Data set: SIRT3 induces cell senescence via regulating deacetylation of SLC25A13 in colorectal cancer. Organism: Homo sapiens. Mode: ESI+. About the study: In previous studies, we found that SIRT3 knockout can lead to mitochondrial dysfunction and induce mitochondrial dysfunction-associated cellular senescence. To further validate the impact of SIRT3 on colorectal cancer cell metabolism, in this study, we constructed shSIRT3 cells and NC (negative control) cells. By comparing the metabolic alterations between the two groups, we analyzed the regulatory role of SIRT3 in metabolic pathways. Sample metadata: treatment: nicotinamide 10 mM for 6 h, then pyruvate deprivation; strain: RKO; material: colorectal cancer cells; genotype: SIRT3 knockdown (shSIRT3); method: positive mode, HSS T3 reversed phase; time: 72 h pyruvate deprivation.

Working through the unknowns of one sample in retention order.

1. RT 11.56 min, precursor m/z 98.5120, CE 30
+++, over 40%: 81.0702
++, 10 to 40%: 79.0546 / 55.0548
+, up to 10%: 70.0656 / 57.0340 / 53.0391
No formula scored well. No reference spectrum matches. The spectrum may be mixed.

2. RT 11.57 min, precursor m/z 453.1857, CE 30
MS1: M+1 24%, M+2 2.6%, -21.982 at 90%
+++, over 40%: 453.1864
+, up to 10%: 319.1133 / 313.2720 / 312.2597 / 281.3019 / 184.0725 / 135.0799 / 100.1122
Ion formula C24H30NaO7+; adduct and structure open. This ion alone may not settle the call.

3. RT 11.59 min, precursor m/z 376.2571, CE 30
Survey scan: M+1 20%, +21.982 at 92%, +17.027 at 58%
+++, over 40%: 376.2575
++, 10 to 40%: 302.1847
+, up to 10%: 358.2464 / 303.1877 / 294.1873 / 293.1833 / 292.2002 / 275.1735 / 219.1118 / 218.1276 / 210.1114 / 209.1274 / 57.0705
Ion formula C21H34N3O3+; adduct and structure open.

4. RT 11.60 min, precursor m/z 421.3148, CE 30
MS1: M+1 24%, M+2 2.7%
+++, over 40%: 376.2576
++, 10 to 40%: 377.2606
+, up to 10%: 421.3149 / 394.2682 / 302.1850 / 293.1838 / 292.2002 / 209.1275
Losses from the precursor: C2H7N to 376.2576. Tentative formulas, best first: C23H41N4O3+ (score 0.33, explains 50%). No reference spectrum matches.

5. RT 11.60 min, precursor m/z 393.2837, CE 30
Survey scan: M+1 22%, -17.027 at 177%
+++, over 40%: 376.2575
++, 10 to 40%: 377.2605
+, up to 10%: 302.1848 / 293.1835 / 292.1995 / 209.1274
Tentatively CC(C)(C)C(=O)Nc1cc(NC(=O)C(C)(C)C)cc(NC(=O)C(C)(C)C)c1 (C21H33N3O3, [M+NH4]+). Likely class: Benzene and substituted derivatives.
Chance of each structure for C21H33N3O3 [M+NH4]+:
CC(C)(C)C(=O)Nc1cc(NC(=O)C(C)(C)C)cc(NC(=O)C(C)(C)C)c1, p=0.66
N-[3,5-bis(2-methylbutanoylamino)phenyl]-2-methylbutanamide, CCC(C)C(=O)Nc1cc(NC(=O)C(C)CC)cc(NC(=O)C(C)CC)c1, p=0.05
something else, p=0.29
Peak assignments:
376.2575 C21H34N3O3+ (loss of NH3)

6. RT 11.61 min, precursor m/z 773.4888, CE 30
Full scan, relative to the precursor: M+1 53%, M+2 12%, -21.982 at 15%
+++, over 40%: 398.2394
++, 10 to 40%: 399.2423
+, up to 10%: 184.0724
Tentatively CC(C)(C)C(=O)Nc1cc(NC(=O)C(C)(C)C)cc(NC(=O)C(C)(C)C)c1 (C21H33N3O3, [2M+Na]+). Likely class: Benzene and substituted derivatives. This ion alone may not settle the call.
Peak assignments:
184.0724 C10H11NNaO+

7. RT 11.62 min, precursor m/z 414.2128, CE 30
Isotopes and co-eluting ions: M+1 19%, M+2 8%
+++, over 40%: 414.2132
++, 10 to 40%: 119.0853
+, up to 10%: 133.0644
Tentatively CC(C)(C)C(=O)Nc1cc(NC(=O)C(C)(C)C)cc(NC(=O)C(C)(C)C)c1 (C21H33N3O3, [M+K]+). Likely class: Benzene and substituted derivatives. This ion alone may not settle the call.
Peak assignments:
119.0853 C9H11+
414.2132 C21H33KN3O3+ (precursor)

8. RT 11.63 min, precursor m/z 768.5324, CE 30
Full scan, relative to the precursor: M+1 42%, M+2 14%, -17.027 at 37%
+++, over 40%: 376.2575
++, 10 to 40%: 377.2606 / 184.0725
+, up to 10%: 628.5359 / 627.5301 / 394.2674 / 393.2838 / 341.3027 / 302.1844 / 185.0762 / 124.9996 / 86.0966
Tentatively CC(C)(C)C(=O)Nc1cc(NC(=O)C(C)(C)C)cc(NC(=O)C(C)(C)C)c1 (C21H33N3O3, [2M+NH4]+). Likely class: Benzene and substituted derivatives. This ion alone may not settle the call.
Peak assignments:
184.0725 C9H12O4+•
627.5301 C37H67N6O2+

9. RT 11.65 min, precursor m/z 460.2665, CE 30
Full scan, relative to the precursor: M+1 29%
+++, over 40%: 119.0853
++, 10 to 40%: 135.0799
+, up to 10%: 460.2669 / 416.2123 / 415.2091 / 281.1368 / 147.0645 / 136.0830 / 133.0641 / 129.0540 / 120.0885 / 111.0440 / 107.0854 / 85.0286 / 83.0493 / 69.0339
Low-mass fragments fit 135.0799 C9H11O+, 119.0853 C9H11+. No formula scored well. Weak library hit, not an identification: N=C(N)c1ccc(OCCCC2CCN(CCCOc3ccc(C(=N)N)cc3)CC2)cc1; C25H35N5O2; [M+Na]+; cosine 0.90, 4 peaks.

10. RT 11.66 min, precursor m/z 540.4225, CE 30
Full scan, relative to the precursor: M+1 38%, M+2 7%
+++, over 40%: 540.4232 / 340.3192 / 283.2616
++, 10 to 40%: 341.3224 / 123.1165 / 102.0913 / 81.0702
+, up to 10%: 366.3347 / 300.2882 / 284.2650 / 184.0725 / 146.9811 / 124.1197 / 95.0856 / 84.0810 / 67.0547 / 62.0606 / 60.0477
Ion C31H58NO6+, likely [M+H]+ of C31H57NO6; structure open.

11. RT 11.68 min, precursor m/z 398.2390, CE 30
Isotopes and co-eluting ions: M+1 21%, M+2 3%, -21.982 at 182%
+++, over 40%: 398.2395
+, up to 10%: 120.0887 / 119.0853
Likely CC(C)(C)C(=O)Nc1cc(NC(=O)C(C)(C)C)cc(NC(=O)C(C)(C)C)c1 (C21H33N3O3, [M+Na]+). This ion alone may not settle the call.
Peak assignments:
119.0853 C9H11+
398.2395 C21H33N3NaO3+ (precursor)

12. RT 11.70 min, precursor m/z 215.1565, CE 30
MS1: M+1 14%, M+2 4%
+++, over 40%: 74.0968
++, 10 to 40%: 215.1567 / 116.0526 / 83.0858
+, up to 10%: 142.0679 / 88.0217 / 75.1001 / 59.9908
Likely 3-cyclohexyl-1,1-diethylthiourea, CCN(CC)C(=S)NC1CCCCC1 (C11H22N2S, [M+H]+). Likely class: Thioureas.
Chance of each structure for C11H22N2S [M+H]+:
3-cyclohexyl-1,1-diethylthiourea, CCN(CC)C(=S)NC1CCCCC1, p=0.77
something else, p=0.23
Peak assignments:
74.0968 C4H12N+ (*N(CC)CC)
83.0858 C6H11+ (*C1CCCCC1)
88.0217 C3H6NS+
116.0526 C5H10NS+ (*C(=S)N(CC)CC)
215.1567 C11H23N2S+ (precursor)

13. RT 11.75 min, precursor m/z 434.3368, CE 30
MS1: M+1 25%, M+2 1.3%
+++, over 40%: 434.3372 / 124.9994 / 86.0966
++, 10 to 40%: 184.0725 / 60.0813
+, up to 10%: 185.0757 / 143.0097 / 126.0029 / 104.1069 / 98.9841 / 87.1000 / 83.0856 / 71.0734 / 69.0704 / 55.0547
Ion C23H49NO4P+, likely [M+H]+ of C23H48NO4P; structure open. Likely class: Organonitrogen compounds.
Chance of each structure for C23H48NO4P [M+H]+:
oleylphosphocholine, CCCCCCCCC=CCCCCCCCCOP(=O)([O-])OCC[N+](C)(C)C, p=0.30
something else, p=0.70
Peak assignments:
60.0813 C3H10N+
86.0966 C5H12N+
124.9994 C2H6O4P+
184.0725 C5H15NO4P+
434.3372 C23H49NO4P+ (precursor)

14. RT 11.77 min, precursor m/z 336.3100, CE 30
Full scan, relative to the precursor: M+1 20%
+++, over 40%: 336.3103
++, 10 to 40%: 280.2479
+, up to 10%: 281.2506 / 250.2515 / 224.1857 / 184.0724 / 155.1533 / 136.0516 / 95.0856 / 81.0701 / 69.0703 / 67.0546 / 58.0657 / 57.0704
Losses from the precursor: C4H8 to 280.2479. Low-mass fragments fit 95.0856 C7H11+, 81.0701 C6H9+, 69.0703 C5H9+, 67.0546 C5H7+, 57.0704 C4H9+. No formula scored well. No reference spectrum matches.

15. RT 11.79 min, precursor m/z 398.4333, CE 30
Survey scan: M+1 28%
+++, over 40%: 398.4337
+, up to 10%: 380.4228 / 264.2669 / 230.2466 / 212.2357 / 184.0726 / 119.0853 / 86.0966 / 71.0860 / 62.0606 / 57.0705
Low-mass fragments fit 119.0853 C9H11+, 86.0966 C5H12N+, 71.0860 C5H11+. No formula scored well. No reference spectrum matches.
